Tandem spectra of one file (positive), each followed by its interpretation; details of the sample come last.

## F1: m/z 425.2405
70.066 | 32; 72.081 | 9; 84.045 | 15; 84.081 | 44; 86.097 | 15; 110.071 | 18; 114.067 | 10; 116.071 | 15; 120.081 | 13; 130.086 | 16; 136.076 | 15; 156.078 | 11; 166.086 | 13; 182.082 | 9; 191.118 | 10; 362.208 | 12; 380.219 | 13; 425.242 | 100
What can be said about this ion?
Precursor loses CH3NO to 380.219. By mass alone: 120.081 C8H10N+, 116.071 C5H10NO2+, 86.097 C5H12N+, 84.081 C5H10N+, 84.045 C4H6NO+, 72.081 C4H10N+, 70.066 C4H8N+. tR 31 s.

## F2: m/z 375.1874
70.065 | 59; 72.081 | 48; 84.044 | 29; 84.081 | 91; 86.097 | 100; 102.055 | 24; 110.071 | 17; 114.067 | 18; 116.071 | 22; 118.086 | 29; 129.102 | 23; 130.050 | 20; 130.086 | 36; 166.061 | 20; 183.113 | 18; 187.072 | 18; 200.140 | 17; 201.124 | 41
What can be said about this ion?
Ion C15H27N4O7+, likely [M+H]+ of C15H26N4O7; structure open. tR 30 s.
Peak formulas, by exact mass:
- 70.065: C4H8N+
- 72.081: C4H10N+
- 84.044: C4H6NO+
- 84.081: C5H10N+
- 86.097: C5H12N+
- 102.055: C4H8NO2+
- 110.071: C5H8N3+
- 114.067: C4H8N3O+
- 116.071: C5H10NO2+
- 118.086: C5H12NO2+
- 129.102: C6H13N2O+
- 130.050: C5H8NO3+
- 130.086: C6H12NO2+
- 166.061: C7H8N3O2+
- 183.113: C9H15N2O2+ (C6H12N2O5 lost)
- 187.072: C7H11N2O4+ (C8H16N2O3 lost)
- 200.140: C9H18N3O2+ (C6H9NO5 lost)
- 201.124: C9H17N2O3+ (C6H10N2O4 lost)

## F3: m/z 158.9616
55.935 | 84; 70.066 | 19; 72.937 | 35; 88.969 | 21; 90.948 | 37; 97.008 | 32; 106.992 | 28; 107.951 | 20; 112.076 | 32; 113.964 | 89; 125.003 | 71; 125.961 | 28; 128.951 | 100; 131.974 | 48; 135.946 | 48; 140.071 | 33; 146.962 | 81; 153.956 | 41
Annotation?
Reads as inorganic or metal-containing ion. tR 36 s.

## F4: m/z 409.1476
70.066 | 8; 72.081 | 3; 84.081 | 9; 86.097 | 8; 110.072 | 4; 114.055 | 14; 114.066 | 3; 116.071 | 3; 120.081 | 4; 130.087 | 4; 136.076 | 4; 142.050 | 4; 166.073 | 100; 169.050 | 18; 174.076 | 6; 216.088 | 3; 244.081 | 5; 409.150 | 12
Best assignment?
By mass alone: 114.055 C5H8NO2+, 86.097 C5H12N+, 84.081 C5H10N+, 70.066 C4H8N+. tR 35 s.

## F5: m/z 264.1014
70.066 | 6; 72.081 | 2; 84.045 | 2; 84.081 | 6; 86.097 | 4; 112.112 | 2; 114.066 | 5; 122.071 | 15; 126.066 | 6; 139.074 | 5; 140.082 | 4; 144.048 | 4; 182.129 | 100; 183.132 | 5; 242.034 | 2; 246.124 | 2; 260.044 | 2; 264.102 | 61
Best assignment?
Tentative formulas, best first: C9H18N3O4S+ (83% of fragment height). By mass alone: 84.081 C5H10N+, 70.066 C4H8N+. tR 37 s.

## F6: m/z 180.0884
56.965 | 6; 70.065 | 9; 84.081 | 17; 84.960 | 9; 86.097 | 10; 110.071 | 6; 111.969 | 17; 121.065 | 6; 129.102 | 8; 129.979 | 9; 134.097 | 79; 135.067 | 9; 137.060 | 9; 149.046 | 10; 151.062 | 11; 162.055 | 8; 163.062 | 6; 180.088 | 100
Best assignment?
Ion formula probably C7H10N5O+. The call may need more than this one scan. tR 33 s.

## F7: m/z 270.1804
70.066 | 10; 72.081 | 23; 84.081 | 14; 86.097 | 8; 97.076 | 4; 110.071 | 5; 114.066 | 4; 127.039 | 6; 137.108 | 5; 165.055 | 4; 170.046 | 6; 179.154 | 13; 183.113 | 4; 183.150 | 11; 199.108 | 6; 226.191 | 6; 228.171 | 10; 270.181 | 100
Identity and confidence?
Tentative formulas, best first: C13H24N3O3+ (92% of fragment height). Top candidate: [M+H]+ of C13H23N3O3. If C13H24N3O3+: fragment formulas: 228.171 C11H22N3O2+, 226.191 C12H24N3O+, 199.108 C9H15N2O3+, 183.150 C10H19N2O+, 183.113 C9H15N2O2+, 179.154 C11H19N2+, 137.108 C8H13N2+, 127.039 C6H7O3+, 114.066 C4H8N3O+, 110.071 C5H8N3+, 97.076 C5H9N2+, 86.097 C5H12N+, 84.081 C5H10N+, 72.081 C4H10N+, 70.066 C4H8N+. Precursor loses C2H2O to 228.171, CO2 to 226.191. tR 34 s.

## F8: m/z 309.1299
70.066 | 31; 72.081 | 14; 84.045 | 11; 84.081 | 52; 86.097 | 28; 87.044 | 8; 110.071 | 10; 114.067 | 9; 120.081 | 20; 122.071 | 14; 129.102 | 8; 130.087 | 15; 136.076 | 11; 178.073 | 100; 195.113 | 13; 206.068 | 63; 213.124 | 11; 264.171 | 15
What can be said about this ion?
Ion formula probably C11H21N2O8+. A better scan would help confirm this. tR 29 s.
Peak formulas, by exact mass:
- 70.066: C4H8N+
- 72.081: C4H10N+
- 84.045: C4H6NO+
- 84.081: C5H10N+
- 86.097: C5H12N+
- 87.044: C4H7O2+
- 120.081: C8H10N+ (C3H11NO8 lost)
- 129.102: C6H13N2O+ (C5H8O7 lost)
- 130.087: C6H12NO2+ (C5H9NO6 lost)
- 136.076: C8H10NO+ (C3H11NO7 lost)
- 195.113: C10H15N2O2+ (CH6O6 lost)
- 206.068: C10H10N2O3+•
- 213.124: C10H17N2O3+ (CH4O5 lost)

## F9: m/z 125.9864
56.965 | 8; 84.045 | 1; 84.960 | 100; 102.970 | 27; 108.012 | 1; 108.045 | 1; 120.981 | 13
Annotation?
Probably not a sample metabolite as such: calcium adduct ion, CaC3H4NO2+. tR 36 s.

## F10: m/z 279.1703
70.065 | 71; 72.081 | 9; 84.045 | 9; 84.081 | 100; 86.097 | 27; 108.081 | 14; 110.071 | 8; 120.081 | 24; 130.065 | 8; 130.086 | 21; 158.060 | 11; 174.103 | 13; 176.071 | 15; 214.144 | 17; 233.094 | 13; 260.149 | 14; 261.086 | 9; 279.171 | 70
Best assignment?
Ion formula probably C15H23N2O3+. tR 30 s.
Peak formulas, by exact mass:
- 70.065: C4H8N+
- 72.081: C4H10N+
- 84.045: C4H6NO+ (C11H17NO2 lost)
- 84.081: C5H10N+ (C10H13NO3 lost)
- 86.097: C5H12N+ (C10H11NO3 lost)
- 108.081: C7H10N+ (C8H13NO3 lost)
- 120.081: C8H10N+ (C7H13NO3 lost)
- 130.065: C9H8N+ (C6H15NO3 lost)
- 130.086: C6H12NO2+ (C9H11NO lost)
- 176.071: C10H10NO2+ (C5H13NO lost)
- 214.144: C11H20NO3+ (C4H3N lost)
- 279.171: C15H23N2O3+ precursor

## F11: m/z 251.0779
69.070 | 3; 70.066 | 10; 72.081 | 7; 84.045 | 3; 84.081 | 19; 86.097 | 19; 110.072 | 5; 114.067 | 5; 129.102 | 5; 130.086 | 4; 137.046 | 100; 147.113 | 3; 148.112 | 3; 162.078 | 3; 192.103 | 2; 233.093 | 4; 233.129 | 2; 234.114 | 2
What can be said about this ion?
Ion formula C10H11N4O4+; adduct and structure open. tR 33 s.
Candidates, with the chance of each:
- Inosine, O=c1nc[nH]c2c1ncn2C1OC(CO)C(O)C1O as [M+H-H2O]+ (30%)
- O=c1[nH]cnc2c1ncn2C1OC(CO)=CC1O as [M+H]+ (11%)
- O=c1[nH]cnc2c1ncn2C1C=C(O)C(CO)O1 as [M+H]+ (in silico) (3%)
- something else (56%)
Peak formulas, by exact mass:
- 70.066: C4H8N+ (C6H3N3O4 lost)
- 110.072: C5H8N3+ (C5H3NO4 lost)
- 114.067: C4H8N3O+ (C6H3NO3 lost)
- 137.046: C5H5N4O+ (C5H6O3 lost)

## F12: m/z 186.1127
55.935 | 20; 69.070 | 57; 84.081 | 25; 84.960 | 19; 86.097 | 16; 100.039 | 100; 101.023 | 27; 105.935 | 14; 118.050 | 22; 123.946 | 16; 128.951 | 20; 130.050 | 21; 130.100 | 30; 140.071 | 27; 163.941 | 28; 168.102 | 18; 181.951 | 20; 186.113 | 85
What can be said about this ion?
Ion formula probably C9H16NO3+. tR 35 s.
Peak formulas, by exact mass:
- 69.070: C5H9+ (C4H7NO3 lost)
- 84.081: C5H10N+ (C4H6O3 lost)
- 86.097: C5H12N+ (C4H4O3 lost)
- 100.039: C4H6NO2+ (C5H10O lost)
- 101.023: C4H5O3+ (C5H11N lost)
- 118.050: C4H8NO3+ (C5H8 lost)
- 130.050: C5H8NO3+ (C4H8 lost)
- 140.071: C7H10NO2+ (C2H6O lost)
- 168.102: C9H14NO2+ (H2O lost)
- 186.113: C9H16NO3+ precursor

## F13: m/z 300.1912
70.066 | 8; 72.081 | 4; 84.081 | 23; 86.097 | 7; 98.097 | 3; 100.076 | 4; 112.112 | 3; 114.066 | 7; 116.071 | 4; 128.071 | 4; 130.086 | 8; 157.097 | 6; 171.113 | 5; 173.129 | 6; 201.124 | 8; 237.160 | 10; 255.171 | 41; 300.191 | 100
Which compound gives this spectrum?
Tentative formulas, best first: C14H26N3O4+ (97% of fragment height). Top candidate: [M+H]+ of C14H25N3O4. If C14H26N3O4+: main product ions: 255.171 C13H23N2O3+, 237.160 C13H21N2O2+, 201.124 C9H17N2O3+, 173.129 C8H17N2O2+, 171.113 C8H15N2O2+, 157.097 C7H13N2O2+, 130.086 C6H12NO2+, 128.071 C6H10NO2+, 116.071 C5H10NO2+, 114.066 C4H8N3O+, 112.112 C7H14N+, 100.076 C5H10NO+, 98.097 C6H12N+, 86.097 C5H12N+, 84.081 C5H10N+, 72.081 C4H10N+, 70.066 C4H8N+. Precursor loses CH3NO to 255.171. tR 28 s.

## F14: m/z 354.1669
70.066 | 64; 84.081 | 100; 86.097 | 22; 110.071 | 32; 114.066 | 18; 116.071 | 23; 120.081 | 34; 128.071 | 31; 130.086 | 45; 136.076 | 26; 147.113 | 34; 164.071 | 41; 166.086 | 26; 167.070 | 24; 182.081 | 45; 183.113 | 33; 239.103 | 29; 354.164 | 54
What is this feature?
Tentative formulas, best first: C16H24N3O6+ (100% of fragment height). Top candidate: [M+H]+ of C16H23N3O6. If C16H24N3O6+: main product ions: 239.103 C11H15N2O4+, 183.113 C9H15N2O2+, 182.081 C9H12NO3+, 167.070 C9H11O3+, 166.086 C9H12NO2+, 164.071 C9H10NO2+, 147.113 C6H15N2O2+, 136.076 C8H10NO+, 130.086 C6H12NO2+, 128.071 C6H10NO2+, 120.081 C8H10N+, 116.071 C5H10NO2+, 114.066 C4H8N3O+, 110.071 C5H8N3+, 86.097 C5H12N+, 84.081 C5H10N+, 70.066 C4H8N+. tR 30 s.

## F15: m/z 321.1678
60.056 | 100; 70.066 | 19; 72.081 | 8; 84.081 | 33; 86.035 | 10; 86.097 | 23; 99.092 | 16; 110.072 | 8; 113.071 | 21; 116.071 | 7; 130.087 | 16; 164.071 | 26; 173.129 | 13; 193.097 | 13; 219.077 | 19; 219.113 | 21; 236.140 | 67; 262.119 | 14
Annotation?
Tentative formulas, best first: C14H21N6O3+ (100% of fragment height). By mass alone: 130.087 C6H12NO2+, 116.071 C5H10NO2+, 113.071 C5H9N2O+, 99.092 C5H11N2+, 86.097 C5H12N+, 84.081 C5H10N+, 72.081 C4H10N+, 70.066 C4H8N+. tR 29 s.

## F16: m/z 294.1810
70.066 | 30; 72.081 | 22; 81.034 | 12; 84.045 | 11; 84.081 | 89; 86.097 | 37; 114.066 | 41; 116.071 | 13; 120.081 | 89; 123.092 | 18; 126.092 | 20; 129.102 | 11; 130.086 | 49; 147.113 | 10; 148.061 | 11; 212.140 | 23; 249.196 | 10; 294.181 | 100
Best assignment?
Ion C15H24N3O3+, likely [M+H]+ of C15H23N3O3; structure open. Class: Carboxylic acids and derivatives. tR 34 s.
Candidates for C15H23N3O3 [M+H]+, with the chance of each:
- phenylalanyllysine, NCCCCC(NC(=O)C(N)Cc1ccccc1)C(=O)O (14%)
- Lysylphenylalanine, NCCCCC(N)C(=O)NC(Cc1ccccc1)C(=O)O (4%)
- something else (82%)
Peak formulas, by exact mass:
- 70.066: C4H8N+
- 72.081: C4H10N+
- 81.034: C5H5O+
- 84.045: C4H6NO+
- 84.081: C5H10N+
- 86.097: C5H12N+
- 114.066: C4H8N3O+ (C11H16O2 lost)
- 120.081: C8H10N+ (C7H14N2O3 lost)
- 123.092: C7H11N2+ (C8H13NO3 lost)
- 126.092: C7H12NO+ (C8H12N2O2 lost)
- 129.102: C6H13N2O+ (C9H11NO2 lost)
- 130.086: C6H12NO2+ (C9H12N2O lost)
- 147.113: C6H15N2O2+ (C9H9NO lost)
- 212.140: C10H18N3O2+ (C5H6O lost)
- 294.181: C15H24N3O3+ precursor

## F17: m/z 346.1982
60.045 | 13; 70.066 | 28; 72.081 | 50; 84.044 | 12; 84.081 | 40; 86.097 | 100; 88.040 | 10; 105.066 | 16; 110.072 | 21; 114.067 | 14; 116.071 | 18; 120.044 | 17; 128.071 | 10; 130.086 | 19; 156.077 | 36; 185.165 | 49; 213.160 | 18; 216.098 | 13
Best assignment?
Tentative formulas, best first: C15H28N3O6+ (100% of fragment height). By mass alone: 130.086 C6H12NO2+, 128.071 C6H10NO2+, 116.071 C5H10NO2+, 105.066 C3H9N2O2+, 88.040 C3H6NO2+, 86.097 C5H12N+, 84.081 C5H10N+, 84.044 C4H6NO+, 72.081 C4H10N+, 70.066 C4H8N+, 60.045 C2H6NO+. tR 33 s.

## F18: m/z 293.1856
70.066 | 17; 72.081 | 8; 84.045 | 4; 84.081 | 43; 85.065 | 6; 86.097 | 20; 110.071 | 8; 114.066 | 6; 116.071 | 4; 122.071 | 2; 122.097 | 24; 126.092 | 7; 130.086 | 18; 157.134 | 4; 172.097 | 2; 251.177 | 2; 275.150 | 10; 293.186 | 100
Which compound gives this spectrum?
Tentative formulas, best first: C16H25N2O3+ (82% of fragment height). By mass alone: 172.097 C8H14NO3+, 157.134 C8H17N2O+, 130.086 C6H12NO2+, 126.092 C7H12NO+, 122.097 C8H12N+, 116.071 C5H10NO2+, 86.097 C5H12N+, 85.065 C5H9O+, 84.081 C5H10N+, 84.045 C4H6NO+, 72.081 C4H10N+, 70.066 C4H8N+. tR 39 s.

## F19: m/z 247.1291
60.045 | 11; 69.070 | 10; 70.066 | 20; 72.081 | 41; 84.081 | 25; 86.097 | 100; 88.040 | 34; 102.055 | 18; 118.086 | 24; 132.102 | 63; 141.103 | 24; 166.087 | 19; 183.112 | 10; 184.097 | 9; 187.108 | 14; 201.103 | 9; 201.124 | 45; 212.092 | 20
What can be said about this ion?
Ion C10H19N2O5+, likely [M+H]+ of C10H18N2O5; structure open. Class: Carboxylic acids and derivatives. tR 37 s.
Candidates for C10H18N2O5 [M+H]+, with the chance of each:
- Asp-Ile, CCC(C)C(NC(=O)C(N)CC(=O)O)C(=O)O (30%)
- aspartylleucine, CC(C)CC(NC(=O)C(N)CC(=O)O)C(=O)O (18%)
- something else (52%)
Peak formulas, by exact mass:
- 60.045: C2H6NO+ (C8H13NO4 lost)
- 69.070: C5H9+ (C5H10N2O5 lost)
- 70.066: C4H8N+ (C6H11NO5 lost)
- 72.081: C4H10N+ (C6H9NO5 lost)
- 84.081: C5H10N+ (C5H9NO5 lost)
- 86.097: C5H12N+ (C5H7NO5 lost)
- 88.040: C3H6NO2+ (C7H13NO3 lost)
- 102.055: C4H8NO2+ (C6H11NO3 lost)
- 118.086: C5H12NO2+ (C5H7NO3 lost)
- 132.102: C6H14NO2+ (C4H5NO3 lost)
- 141.103: C7H13N2O+ (C3H6O4 lost)
- 166.087: C9H12NO2+ (CH7NO3 lost)
- 183.112: C9H15N2O2+ (CH2O2 + H2O lost)
- 184.097: C9H14NO3+ (CH5NO2 lost)
- 187.108: C8H15N2O3+ (C2H4O2 lost)
- 201.124: C9H17N2O3+ (CH2O2 lost)
- 212.092: C10H14NO4+ (H2O + NH3 lost)

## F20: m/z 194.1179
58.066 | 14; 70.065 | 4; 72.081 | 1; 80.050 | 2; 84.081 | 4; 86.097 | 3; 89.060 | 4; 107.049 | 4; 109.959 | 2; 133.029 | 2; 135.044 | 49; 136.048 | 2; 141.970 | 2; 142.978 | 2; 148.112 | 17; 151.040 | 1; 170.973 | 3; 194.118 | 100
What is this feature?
Ion C11H16NO2+, likely [M+H]+ of C11H15NO2; structure open. tR 38 s.
Peak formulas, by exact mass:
- 58.066: C3H8N+ (C8H8O2 lost)
- 70.065: C4H8N+ (C7H8O2 lost)
- 84.081: C5H10N+ (C6H6O2 lost)
- 86.097: C5H12N+ (C6H4O2 lost)
- 107.049: C7H7O+ (C4H9NO lost)
- 135.044: C8H7O2+ (C3H9N lost)
- 148.112: C10H14N+ (CH2O2 lost)
- 194.118: C11H16NO2+ precursor

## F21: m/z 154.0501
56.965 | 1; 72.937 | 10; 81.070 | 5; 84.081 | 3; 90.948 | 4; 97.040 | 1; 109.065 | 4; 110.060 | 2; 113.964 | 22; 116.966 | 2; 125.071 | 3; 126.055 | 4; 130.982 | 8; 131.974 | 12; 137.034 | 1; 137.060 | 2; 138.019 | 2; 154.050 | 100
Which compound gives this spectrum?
Reads as inorganic or metal-containing ion. tR 31 s.

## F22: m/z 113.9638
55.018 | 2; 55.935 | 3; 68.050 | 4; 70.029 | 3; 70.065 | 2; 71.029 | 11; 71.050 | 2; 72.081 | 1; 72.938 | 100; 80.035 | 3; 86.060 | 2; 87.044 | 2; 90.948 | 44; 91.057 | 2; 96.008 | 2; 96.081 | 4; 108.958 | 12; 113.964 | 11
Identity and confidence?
Probably not a sample metabolite as such: iron adduct ion, FeC2H4NO+. tR 36 s.

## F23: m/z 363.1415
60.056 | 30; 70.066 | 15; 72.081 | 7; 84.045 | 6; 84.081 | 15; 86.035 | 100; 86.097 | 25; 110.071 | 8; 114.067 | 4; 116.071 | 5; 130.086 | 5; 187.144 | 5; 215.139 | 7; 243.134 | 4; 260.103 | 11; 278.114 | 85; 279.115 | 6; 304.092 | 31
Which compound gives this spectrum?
Tentative formulas, best first: C15H19N6O5+ (97% of fragment height). By mass alone: 110.071 C5H8N3+, 86.097 C5H12N+, 84.081 C5H10N+, 84.045 C4H6NO+, 72.081 C4H10N+, 70.066 C4H8N+. tR 34 s.

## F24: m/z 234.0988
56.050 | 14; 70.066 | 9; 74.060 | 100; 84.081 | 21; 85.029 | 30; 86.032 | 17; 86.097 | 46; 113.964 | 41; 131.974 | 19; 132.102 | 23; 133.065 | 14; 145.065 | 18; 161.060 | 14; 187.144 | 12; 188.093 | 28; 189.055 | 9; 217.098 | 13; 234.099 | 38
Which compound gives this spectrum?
Precursor loses CH2O2 to 188.093. By mass alone: 86.097 C5H12N+, 85.029 C4H5O2+, 84.081 C5H10N+, 74.060 C3H8NO+, 70.066 C4H8N+, 56.050 C3H6N+. tR 39 s.

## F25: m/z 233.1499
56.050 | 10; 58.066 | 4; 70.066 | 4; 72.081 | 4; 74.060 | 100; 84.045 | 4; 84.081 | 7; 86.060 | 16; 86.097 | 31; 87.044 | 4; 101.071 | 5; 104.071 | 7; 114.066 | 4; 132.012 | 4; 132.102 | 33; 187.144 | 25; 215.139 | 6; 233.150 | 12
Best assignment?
Ion C10H21N2O4+, likely [M+H]+ of C10H20N2O4; structure open. Class: Carboxylic acids and derivatives. tR 32 s.
Candidates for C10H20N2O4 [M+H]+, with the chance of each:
- Threonylleucine, CC(C)CC(NC(=O)C(N)C(C)O)C(=O)O (30%)
- Thr-Ile, CCC(C)C(NC(=O)C(N)C(C)O)C(=O)O (10%)
- something else (60%)
Peak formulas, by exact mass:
- 56.050: C3H6N+ (C7H15NO4 lost)
- 72.081: C4H10N+ (C6H11NO4 lost)
- 74.060: C3H8NO+ (C7H13NO3 lost)
- 84.081: C5H10N+ (C5H11NO4 lost)
- 86.060: C4H8NO+ (C6H13NO3 lost)
- 86.097: C5H12N+ (C5H9NO4 lost)
- 87.044: C4H7O2+ (C6H14N2O2 lost)
- 101.071: C4H9N2O+ (C6H12O3 lost)
- 104.071: C4H10NO2+ (C6H11NO2 lost)
- 132.102: C6H14NO2+ (C4H7NO2 lost)
- 187.144: C9H19N2O2+ (CH2O2 lost)
- 215.139: C10H19N2O3+ (H2O lost)
- 233.150: C10H21N2O4+ precursor
